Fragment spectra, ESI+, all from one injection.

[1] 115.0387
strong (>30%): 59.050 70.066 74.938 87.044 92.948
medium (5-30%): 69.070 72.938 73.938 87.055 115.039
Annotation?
Mass differences fit CO to 87.044. By mass alone: 87.044 C4H7O2+, 59.050 C3H7O+. No confident formula. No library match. The spectrum may be mixed. Eluted at 14.4 min. Energy setting: 30.

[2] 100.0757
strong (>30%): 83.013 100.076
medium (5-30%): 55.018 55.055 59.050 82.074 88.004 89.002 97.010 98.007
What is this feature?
Composition C5H10NO+; not identified further. The spectrum may be mixed. Eluted at 14.4 min. Energy setting: 30.

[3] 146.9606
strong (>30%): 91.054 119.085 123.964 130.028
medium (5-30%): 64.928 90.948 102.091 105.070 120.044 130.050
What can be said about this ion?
No confident formula. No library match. Eluted at 14.4 min. Energy setting: 30.

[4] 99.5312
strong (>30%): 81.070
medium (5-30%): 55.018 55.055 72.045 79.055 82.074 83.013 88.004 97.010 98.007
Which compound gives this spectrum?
No confident formula. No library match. The spectrum may be mixed. Eluted at 14.4 min. Energy setting: 30.

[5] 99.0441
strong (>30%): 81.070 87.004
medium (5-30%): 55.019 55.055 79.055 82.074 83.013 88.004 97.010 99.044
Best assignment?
Tentative composition C5H7O2+. Much of the strong signal is not assigned to this ion. The spectrum may be mixed. Eluted at 14.4 min. Energy setting: 30.

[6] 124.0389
strong (>30%): 124.039 [precursor]
medium (5-30%): 96.045 [C5H6NO+ loss of CO] 97.029 [C5H5O2+ loss of HCN] 112.039
weak (<5%): 68.050 [C4H6N+ loss of C2O2] 79.055 80.050 [C5H6N+ loss of CO2] 81.053 82.065 96.081
Annotation?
Tentative composition C6H6NO2+. Estimated probability 0.61. Eluted at 14.4 min. Energy setting: 30.

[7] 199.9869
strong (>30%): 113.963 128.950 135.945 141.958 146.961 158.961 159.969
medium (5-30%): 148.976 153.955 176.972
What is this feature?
Reads as inorganic or metal-containing ion. Estimated probability 0.80. Eluted at 14.4 min. Energy setting: 30.

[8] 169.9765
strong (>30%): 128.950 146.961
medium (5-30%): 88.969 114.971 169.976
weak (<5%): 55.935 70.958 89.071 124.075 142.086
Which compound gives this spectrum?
Reads as inorganic or metal-containing ion. Estimated probability 0.80. Eluted at 14.4 min. Energy setting: 30.

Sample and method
Species: Homo sapiens
Treatment: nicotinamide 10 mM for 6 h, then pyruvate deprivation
Time: 72 h pyruvate deprivation
Strain: RKO
Method: positive mode, HSS T3 reversed phase
Material: colorectal cancer cells
This injection: genotype: wild-type
Title: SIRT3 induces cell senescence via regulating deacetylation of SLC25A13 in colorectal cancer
